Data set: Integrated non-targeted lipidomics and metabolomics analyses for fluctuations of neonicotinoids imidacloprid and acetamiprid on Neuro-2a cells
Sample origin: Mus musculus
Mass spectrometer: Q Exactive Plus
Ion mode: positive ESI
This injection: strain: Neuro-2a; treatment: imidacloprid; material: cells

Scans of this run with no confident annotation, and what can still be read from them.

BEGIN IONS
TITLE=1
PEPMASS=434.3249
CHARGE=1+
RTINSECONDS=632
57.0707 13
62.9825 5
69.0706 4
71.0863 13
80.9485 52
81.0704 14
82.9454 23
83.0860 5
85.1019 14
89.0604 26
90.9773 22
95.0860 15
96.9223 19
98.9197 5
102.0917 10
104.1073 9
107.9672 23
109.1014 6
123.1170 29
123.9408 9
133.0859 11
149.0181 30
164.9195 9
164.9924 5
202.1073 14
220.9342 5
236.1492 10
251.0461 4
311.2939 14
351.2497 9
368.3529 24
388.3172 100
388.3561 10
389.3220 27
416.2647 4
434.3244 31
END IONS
Small ions: 109.1014 C8H13+, 104.1073 C5H14NO+, 102.0917 C5H12NO+, 95.0860 C7H11+, 89.0604 C4H9O2+, 85.1019 C6H13+, 81.0704 C6H9+, 71.0863 C5H11+, 57.0707 C4H9+. No confident formula. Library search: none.

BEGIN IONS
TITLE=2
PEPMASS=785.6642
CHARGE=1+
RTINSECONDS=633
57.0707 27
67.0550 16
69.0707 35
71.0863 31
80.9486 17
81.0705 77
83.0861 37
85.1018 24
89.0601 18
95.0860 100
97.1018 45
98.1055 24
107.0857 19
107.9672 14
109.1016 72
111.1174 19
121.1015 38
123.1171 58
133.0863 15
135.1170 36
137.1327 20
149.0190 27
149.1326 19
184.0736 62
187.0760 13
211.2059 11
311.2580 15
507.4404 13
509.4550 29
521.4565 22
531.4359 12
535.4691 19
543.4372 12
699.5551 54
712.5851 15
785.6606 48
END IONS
Small ions: 149.1326 C11H17+, 137.1327 C10H17+, 135.1170 C10H15+, 133.0863 C6H13O3+, 121.1015 C9H13+, 111.1174 C8H15+, 109.1016 C8H13+, 107.0857 C8H11+, 97.1018 C7H13+, 95.0860 C7H11+, 89.0601 C4H9O2+, 85.1018 C6H13+, 83.0861 C6H11+, 81.0705 C6H9+, 71.0863 C5H11+, 69.0707 C5H9+, 67.0550 C5H7+, 57.0707 C4H9+. No confident formula. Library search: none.

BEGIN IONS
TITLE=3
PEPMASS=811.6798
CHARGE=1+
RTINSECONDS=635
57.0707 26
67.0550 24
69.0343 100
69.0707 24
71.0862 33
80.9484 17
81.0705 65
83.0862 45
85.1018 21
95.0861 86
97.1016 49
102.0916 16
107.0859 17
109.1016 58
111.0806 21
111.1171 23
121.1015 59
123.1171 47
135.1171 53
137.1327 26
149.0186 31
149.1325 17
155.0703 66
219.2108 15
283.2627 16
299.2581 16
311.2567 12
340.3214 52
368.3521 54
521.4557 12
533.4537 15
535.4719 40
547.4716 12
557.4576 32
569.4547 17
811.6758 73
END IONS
Small ions: 149.1325 C11H17+, 137.1327 C10H17+, 135.1171 C10H15+, 121.1015 C9H13+, 111.1171 C8H15+, 111.0806 C7H11O+, 109.1016 C8H13+, 107.0859 C8H11+, 102.0916 C5H12NO+, 97.1016 C7H13+, 95.0861 C7H11+, 85.1018 C6H13+, 83.0862 C6H11+, 81.0705 C6H9+, 71.0862 C5H11+, 69.0707 C5H9+, 69.0343 C4H5O+, 67.0550 C5H7+, 57.0707 C4H9+. No confident formula. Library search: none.

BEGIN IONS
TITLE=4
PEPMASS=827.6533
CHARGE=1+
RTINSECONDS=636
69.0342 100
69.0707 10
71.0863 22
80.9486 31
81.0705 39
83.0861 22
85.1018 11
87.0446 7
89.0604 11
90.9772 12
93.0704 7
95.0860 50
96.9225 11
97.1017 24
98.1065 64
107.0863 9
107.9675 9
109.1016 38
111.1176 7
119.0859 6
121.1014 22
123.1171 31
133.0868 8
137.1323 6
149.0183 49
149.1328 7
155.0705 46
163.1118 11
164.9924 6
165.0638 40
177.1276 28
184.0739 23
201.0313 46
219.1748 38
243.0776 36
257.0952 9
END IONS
Tentative composition C50H92KO6+.
Annotated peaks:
69.0342: C4H5O+
69.0707: C5H9+
71.0863: C5H11+
81.0705: C6H9+
83.0861: C6H11+
85.1018: C6H13+
87.0446: C4H7O2+
93.0704: C7H9+
95.0860: C7H11+
97.1017: C7H13+
107.0863: C8H11+
109.1016: C8H13+
111.1176: C8H15+
119.0859: C9H11+
121.1014: C9H13+
137.1323: C10H17+
149.1328: C11H17+
155.0705: C8H11O3+
163.1118: C11H15O+
177.1276: C12H17O+
184.0739: C9H12O4+•
201.0313: C10H10KO2+
219.1748: C15H23O+
257.0952: C14H18KO2+

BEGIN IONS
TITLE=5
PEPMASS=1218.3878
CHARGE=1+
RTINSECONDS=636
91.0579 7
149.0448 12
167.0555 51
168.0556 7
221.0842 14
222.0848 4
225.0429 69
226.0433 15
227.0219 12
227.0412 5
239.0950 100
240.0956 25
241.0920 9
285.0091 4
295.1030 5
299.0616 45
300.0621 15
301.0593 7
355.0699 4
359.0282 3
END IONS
Likely siloxane background ion. Confidence 0.95.

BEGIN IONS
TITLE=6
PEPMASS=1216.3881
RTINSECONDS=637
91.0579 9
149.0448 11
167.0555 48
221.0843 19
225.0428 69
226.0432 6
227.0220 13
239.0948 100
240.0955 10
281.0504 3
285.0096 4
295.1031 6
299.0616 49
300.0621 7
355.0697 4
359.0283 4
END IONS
Likely siloxane background ion. Confidence 0.95.

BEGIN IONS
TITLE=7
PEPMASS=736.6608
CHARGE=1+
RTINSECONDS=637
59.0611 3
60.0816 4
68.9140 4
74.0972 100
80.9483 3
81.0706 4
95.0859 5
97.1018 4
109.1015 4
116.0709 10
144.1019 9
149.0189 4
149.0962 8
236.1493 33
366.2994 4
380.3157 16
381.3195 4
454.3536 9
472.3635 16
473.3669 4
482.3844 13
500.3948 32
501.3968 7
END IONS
Small ions: 116.0709 C5H10NO2+, 74.0972 C4H12N+. No confident formula. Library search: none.

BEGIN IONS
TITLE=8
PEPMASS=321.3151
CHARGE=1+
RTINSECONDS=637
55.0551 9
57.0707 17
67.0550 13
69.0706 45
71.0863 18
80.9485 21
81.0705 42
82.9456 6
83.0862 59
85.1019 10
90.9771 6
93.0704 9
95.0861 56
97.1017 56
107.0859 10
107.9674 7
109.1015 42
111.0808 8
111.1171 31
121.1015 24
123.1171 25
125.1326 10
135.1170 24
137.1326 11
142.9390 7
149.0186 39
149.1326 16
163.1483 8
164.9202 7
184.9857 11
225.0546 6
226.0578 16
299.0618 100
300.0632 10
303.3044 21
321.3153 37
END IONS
The ion is C22H41O+. Confidence 0.99.
Annotated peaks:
55.0551: C4H7+
57.0707: C4H9+
67.0550: C5H7+
69.0706: C5H9+
71.0863: C5H11+
81.0705: C6H9+
83.0862: C6H11+
85.1019: C6H13+
93.0704: C7H9+
95.0861: C7H11+
97.1017: C7H13+
107.0859: C8H11+
109.1015: C8H13+
111.0808: C7H11O+
111.1171: C8H15+
121.1015: C9H13+
125.1326: C9H17+
135.1170: C10H15+
137.1326: C10H17+
149.1326: C11H17+
163.1483: C12H19+
321.3153: precursor

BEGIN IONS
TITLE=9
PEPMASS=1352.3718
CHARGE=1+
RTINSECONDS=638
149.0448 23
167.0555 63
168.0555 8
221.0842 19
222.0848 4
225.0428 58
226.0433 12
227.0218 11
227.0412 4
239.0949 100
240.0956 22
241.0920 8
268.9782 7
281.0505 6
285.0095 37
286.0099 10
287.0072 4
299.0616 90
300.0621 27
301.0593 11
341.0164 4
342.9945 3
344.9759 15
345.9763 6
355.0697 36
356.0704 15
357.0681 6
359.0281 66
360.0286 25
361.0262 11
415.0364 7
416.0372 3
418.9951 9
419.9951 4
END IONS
Likely siloxane background ion. Confidence 0.95.

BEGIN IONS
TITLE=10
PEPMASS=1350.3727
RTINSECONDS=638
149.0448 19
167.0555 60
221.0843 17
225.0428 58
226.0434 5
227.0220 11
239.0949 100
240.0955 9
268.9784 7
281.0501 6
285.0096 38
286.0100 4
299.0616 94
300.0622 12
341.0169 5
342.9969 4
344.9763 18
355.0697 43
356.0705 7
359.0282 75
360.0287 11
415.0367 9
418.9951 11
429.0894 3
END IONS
Likely siloxane background ion. Confidence 0.95.

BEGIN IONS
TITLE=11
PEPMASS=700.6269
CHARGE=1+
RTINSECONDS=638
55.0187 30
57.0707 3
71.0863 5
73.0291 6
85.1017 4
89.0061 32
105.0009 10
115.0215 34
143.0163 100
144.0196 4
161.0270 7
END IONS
Small ions: 73.0291 C3H5O2+, 55.0187 C3H3O+. Candidate ion formulas, none certain: C42H86NO4S+ 0.08. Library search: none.

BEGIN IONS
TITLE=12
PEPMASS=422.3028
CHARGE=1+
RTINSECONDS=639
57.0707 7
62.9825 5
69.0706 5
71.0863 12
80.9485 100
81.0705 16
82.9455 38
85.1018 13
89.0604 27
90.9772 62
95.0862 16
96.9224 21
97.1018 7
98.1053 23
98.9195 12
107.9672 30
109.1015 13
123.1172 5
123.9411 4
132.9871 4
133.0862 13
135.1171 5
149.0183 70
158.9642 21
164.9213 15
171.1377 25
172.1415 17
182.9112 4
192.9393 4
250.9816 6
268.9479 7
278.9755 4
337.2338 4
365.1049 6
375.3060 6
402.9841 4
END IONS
The ion is C23H45KNO3+. This ion alone may not settle the call. Some main peaks are unassigned, so the spectrum may be mixed.

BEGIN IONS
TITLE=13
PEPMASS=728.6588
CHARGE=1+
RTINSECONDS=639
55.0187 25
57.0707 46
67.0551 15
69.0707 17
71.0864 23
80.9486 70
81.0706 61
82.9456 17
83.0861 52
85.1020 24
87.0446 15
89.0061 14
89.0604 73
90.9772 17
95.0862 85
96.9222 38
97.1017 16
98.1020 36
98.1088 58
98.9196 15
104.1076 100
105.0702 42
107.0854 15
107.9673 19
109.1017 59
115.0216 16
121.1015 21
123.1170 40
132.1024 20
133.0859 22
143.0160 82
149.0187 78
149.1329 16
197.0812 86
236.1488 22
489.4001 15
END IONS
Small ions: 149.1329 C11H17+, 132.1024 C6H14NO2+, 121.1015 C9H13+, 109.1017 C8H13+, 107.0854 C8H11+, 105.0702 C8H9+, 104.1076 C5H14NO+, 97.1017 C7H13+, 95.0862 C7H11+, 89.0604 C4H9O2+, 87.0446 C4H7O2+, 85.1020 C6H13+, 83.0861 C6H11+, 81.0706 C6H9+, 71.0864 C5H11+, 69.0707 C5H9+, 67.0551 C5H7+, 57.0707 C4H9+, 55.0187 C3H3O+. No confident formula. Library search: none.

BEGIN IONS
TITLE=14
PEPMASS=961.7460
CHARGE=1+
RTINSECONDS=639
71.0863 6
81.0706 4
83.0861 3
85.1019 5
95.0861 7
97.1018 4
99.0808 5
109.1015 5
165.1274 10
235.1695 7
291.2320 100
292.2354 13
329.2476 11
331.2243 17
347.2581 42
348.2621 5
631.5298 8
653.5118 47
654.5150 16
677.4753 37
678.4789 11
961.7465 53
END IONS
Small ions: 95.0861 C7H11+, 71.0863 C5H11+. No confident formula. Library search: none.

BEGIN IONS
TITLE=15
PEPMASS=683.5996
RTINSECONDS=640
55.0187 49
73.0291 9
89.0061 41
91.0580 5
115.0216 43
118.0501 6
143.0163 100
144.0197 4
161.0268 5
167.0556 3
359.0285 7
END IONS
Small ions: 118.0501 C4H8NO3+, 73.0291 C3H5O2+, 55.0187 C3H3O+. No confident formula. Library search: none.
